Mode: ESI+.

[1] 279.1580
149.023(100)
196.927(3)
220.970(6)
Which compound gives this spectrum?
C16H23O4+; most likely C16H22O4 as [M+H]+. No structure assigned. RT = 11.7 min.
Candidates for C16H22O4 [M+H]+, with the chance of each: Dibutyl phthalate, CCCCOC(=O)c1ccccc1C(=O)OCCCC: 30%; Diisobutyl phthalate, CC(C)COC(=O)c1ccccc1C(=O)OCC(C)C: 11%; MEHP, CCCCC(CC)COC(=O)c1ccccc1C(=O)O: 8%; Octyl hydrogen phthalate, CCCCCCCCOC(=O)c1ccccc1C(=O)O: 5%; something else: 46%
Peak formulas, by exact mass: 149.023 C8H5O3+

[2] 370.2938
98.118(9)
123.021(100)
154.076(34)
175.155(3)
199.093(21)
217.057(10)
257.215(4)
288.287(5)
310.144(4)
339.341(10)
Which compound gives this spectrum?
Best ion formula, uncertain: C21H40NO4+. A better scan would help confirm this. Much of the strong signal is not assigned to this ion. RT = 11.8 min

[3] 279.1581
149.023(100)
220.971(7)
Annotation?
C16H23O4+; most likely C16H22O4 as [M+H]+. No structure assigned. RT = 11.9 min.
Candidates for C16H22O4 [M+H]+, with the chance of each: Dibutyl phthalate, CCCCOC(=O)c1ccccc1C(=O)OCCCC: 30%; Diisobutyl phthalate, CC(C)COC(=O)c1ccccc1C(=O)OCC(C)C: 11%; MEHP, CCCCC(CC)COC(=O)c1ccccc1C(=O)O: 8%; Octyl hydrogen phthalate, CCCCCCCCOC(=O)c1ccccc1C(=O)O: 5%; something else: 46%
Peak formulas, by exact mass: 149.023 C8H5O3+

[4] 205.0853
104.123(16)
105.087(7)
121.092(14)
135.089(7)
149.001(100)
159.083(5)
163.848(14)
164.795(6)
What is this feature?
Best ion formula, uncertain: C12H13O3+. A better scan would help confirm this. Much of the strong signal is not assigned to this ion. RT = 11.9 min

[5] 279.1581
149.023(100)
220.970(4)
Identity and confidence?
C16H23O4+; most likely C16H22O4 as [M+H]+. No structure assigned. Class: Benzene and substituted derivatives. RT = 12.3 min.
Candidates for C16H22O4 [M+H]+, with the chance of each: Dibutyl phthalate, CCCCOC(=O)c1ccccc1C(=O)OCCCC: 26%; Diisobutyl phthalate, CC(C)COC(=O)c1ccccc1C(=O)OCC(C)C: 6%; Octyl hydrogen phthalate, CCCCCCCCOC(=O)c1ccccc1C(=O)O: 6%; something else: 62%
Peak formulas, by exact mass: 149.023 C8H5O3+

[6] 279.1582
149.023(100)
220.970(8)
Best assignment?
C16H23O4+; most likely C16H22O4 as [M+H]+. No structure assigned. Class: Benzene and substituted derivatives. RT = 12.5 min.
Candidates for C16H22O4 [M+H]+, with the chance of each: Dibutyl phthalate, CCCCOC(=O)c1ccccc1C(=O)OCCCC: 26%; Octyl hydrogen phthalate, CCCCCCCCOC(=O)c1ccccc1C(=O)O: 7%; Diisobutyl phthalate, CC(C)COC(=O)c1ccccc1C(=O)OCC(C)C: 7%; something else: 60%
Peak formulas, by exact mass: 149.023 C8H5O3+

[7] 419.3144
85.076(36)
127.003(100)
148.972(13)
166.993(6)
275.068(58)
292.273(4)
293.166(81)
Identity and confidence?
Ion formula C26H43O4+; adduct and structure open. A better scan would help confirm this. Much of the strong signal is not assigned to this ion. RT = 12.5 min

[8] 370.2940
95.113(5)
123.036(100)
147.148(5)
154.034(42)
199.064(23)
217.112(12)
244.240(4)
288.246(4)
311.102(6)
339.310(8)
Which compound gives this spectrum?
Best ion formula, uncertain: C21H40NO4+. A better scan would help confirm this. Much of the strong signal is not assigned to this ion. RT = 12.6 min

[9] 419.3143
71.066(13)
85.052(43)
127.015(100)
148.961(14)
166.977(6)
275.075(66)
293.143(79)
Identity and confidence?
Ion formula C26H43O4+; adduct and structure open. A better scan would help confirm this. Much of the strong signal is not assigned to this ion. RT = 12.9 min

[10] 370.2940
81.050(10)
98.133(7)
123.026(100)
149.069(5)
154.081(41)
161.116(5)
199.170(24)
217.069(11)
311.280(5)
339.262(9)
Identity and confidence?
Best ion formula, uncertain: C21H40NO4+. A better scan would help confirm this. RT = 12.9 min

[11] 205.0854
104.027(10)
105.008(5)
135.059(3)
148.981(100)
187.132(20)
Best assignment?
Best ion formula, uncertain: C12H13O3+. A better scan would help confirm this. Much of the strong signal is not assigned to this ion. RT = 13.0 min

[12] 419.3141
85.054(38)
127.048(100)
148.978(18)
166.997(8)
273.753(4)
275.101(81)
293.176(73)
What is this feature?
Best ion formula, uncertain: C26H43O4+. A better scan would help confirm this. Much of the strong signal is not assigned to this ion. RT = 13.0 min

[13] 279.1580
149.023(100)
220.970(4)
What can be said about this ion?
C16H23O4+; most likely C16H22O4 as [M+H]+. No structure assigned. RT = 13.0 min.
Candidates for C16H22O4 [M+H]+, with the chance of each: Diisobutyl phthalate, CC(C)COC(=O)c1ccccc1C(=O)OCC(C)C: 26%; Dibutyl phthalate, CCCCOC(=O)c1ccccc1C(=O)OCCCC: 7%; Octyl hydrogen phthalate, CCCCCCCCOC(=O)c1ccccc1C(=O)O: 6%; something else: 61%
Peak formulas, by exact mass: 149.023 C8H5O3+

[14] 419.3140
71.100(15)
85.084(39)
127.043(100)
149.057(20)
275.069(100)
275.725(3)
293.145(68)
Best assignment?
Ion formula C26H43O4+; adduct and structure open. A better scan would help confirm this. Much of the strong signal is not assigned to this ion. RT = 13.1 min

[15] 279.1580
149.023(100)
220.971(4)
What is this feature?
C16H23O4+; most likely C16H22O4 as [M+H]+. No structure assigned. Class: Benzene and substituted derivatives. RT = 13.2 min.
Candidates for C16H22O4 [M+H]+, with the chance of each: Octyl hydrogen phthalate, CCCCCCCCOC(=O)c1ccccc1C(=O)O: 25%; Dibutyl phthalate, CCCCOC(=O)c1ccccc1C(=O)OCCCC: 6%; Diisobutyl phthalate, CC(C)COC(=O)c1ccccc1C(=O)OCC(C)C: 6%; something else: 63%
Peak formulas, by exact mass: 149.023 C8H5O3+

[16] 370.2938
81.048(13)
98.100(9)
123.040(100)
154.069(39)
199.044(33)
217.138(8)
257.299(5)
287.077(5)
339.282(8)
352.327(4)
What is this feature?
Best ion formula, uncertain: C21H40NO4+. Much of the strong signal is not assigned to this ion. RT = 13.3 min

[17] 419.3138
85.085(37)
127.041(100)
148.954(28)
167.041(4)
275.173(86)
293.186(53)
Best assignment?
Ion formula C26H43O4+; adduct and structure open. A better scan would help confirm this. Much of the strong signal is not assigned to this ion. RT = 13.3 min

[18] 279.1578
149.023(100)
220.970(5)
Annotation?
C16H23O4+; most likely C16H22O4 as [M+H]+. No structure assigned. Class: Benzene and substituted derivatives. RT = 13.3 min.
Candidates for C16H22O4 [M+H]+, with the chance of each: Diisobutyl phthalate, CC(C)COC(=O)c1ccccc1C(=O)OCC(C)C: 26%; Octyl hydrogen phthalate, CCCCCCCCOC(=O)c1ccccc1C(=O)O: 6%; Dibutyl phthalate, CCCCOC(=O)c1ccccc1C(=O)OCCCC: 6%; something else: 62%
Peak formulas, by exact mass: 149.023 C8H5O3+

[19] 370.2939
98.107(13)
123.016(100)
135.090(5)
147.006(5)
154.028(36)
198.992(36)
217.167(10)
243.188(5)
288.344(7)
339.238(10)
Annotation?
Best ion formula, uncertain: C21H40NO4+. A better scan would help confirm this. RT = 13.4 min

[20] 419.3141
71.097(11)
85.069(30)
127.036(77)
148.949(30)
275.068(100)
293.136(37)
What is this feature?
Ion formula C26H43O4+; adduct and structure open. A better scan would help confirm this. Much of the strong signal is not assigned to this ion. RT = 13.5 min

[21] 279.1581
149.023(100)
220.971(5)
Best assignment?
C16H23O4+; most likely C16H22O4 as [M+H]+. No structure assigned. Class: Benzene and substituted derivatives. RT = 13.5 min.
Candidates for C16H22O4 [M+H]+, with the chance of each: Dibutyl phthalate, CCCCOC(=O)c1ccccc1C(=O)OCCCC: 30%; Diisobutyl phthalate, CC(C)COC(=O)c1ccccc1C(=O)OCC(C)C: 11%; MEHP, CCCCC(CC)COC(=O)c1ccccc1C(=O)O: 8%; Octyl hydrogen phthalate, CCCCCCCCOC(=O)c1ccccc1C(=O)O: 5%; something else: 46%
Peak formulas, by exact mass: 149.023 C8H5O3+

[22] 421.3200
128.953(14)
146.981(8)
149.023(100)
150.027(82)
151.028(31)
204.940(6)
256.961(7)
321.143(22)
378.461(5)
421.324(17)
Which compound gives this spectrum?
Best ion formula, uncertain: C26H43O4+. The selected precursor is its M+2 isotope peak. RT = 13.6 min

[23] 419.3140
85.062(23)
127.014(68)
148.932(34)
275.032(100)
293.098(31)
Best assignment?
Best ion formula, uncertain: C26H43O4+. A better scan would help confirm this. Much of the strong signal is not assigned to this ion. RT = 13.6 min

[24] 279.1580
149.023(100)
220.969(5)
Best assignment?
C16H23O4+; most likely C16H22O4 as [M+H]+. No structure assigned. Class: Benzene and substituted derivatives. RT = 13.6 min.
Candidates for C16H22O4 [M+H]+, with the chance of each: Dibutyl phthalate, CCCCOC(=O)c1ccccc1C(=O)OCCCC: 30%; Diisobutyl phthalate, CC(C)COC(=O)c1ccccc1C(=O)OCC(C)C: 11%; MEHP, CCCCC(CC)COC(=O)c1ccccc1C(=O)O: 7%; Octyl hydrogen phthalate, CCCCCCCCOC(=O)c1ccccc1C(=O)O: 5%; something else: 47%
Peak formulas, by exact mass: 149.023 C8H5O3+

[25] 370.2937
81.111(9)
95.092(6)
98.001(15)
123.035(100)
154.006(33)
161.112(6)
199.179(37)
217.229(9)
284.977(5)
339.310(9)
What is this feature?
Best ion formula, uncertain: C21H40NO4+. A better scan would help confirm this. RT = 13.7 min

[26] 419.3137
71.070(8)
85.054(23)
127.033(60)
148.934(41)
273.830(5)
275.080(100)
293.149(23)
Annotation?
Best ion formula, uncertain: C26H43O4+. A better scan would help confirm this. Much of the strong signal is not assigned to this ion. RT = 13.7 min

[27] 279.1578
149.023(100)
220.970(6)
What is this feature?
C16H23O4+; most likely C16H22O4 as [M+H]+. No structure assigned. Class: Benzene and substituted derivatives. RT = 13.7 min.
Candidates for C16H22O4 [M+H]+, with the chance of each: Dibutyl phthalate, CCCCOC(=O)c1ccccc1C(=O)OCCCC: 30%; Diisobutyl phthalate, CC(C)COC(=O)c1ccccc1C(=O)OCC(C)C: 11%; MEHP, CCCCC(CC)COC(=O)c1ccccc1C(=O)O: 8%; Octyl hydrogen phthalate, CCCCCCCCOC(=O)c1ccccc1C(=O)O: 5%; something else: 46%
Peak formulas, by exact mass: 149.023 C8H5O3+

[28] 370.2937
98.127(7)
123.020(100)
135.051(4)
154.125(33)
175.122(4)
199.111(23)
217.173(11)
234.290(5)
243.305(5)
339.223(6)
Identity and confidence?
Best ion formula, uncertain: C21H40NO4+. RT = 13.9 min

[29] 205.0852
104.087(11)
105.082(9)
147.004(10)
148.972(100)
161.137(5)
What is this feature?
Best ion formula, uncertain: C12H13O3+. A better scan would help confirm this. Much of the strong signal is not assigned to this ion. RT = 13.9 min

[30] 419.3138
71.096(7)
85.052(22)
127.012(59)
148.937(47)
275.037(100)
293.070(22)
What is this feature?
Ion formula C26H43O4+; adduct and structure open. A better scan would help confirm this. Much of the strong signal is not assigned to this ion. RT = 13.9 min

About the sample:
Mass spectrometer: LTQ Velos ETD
Sample: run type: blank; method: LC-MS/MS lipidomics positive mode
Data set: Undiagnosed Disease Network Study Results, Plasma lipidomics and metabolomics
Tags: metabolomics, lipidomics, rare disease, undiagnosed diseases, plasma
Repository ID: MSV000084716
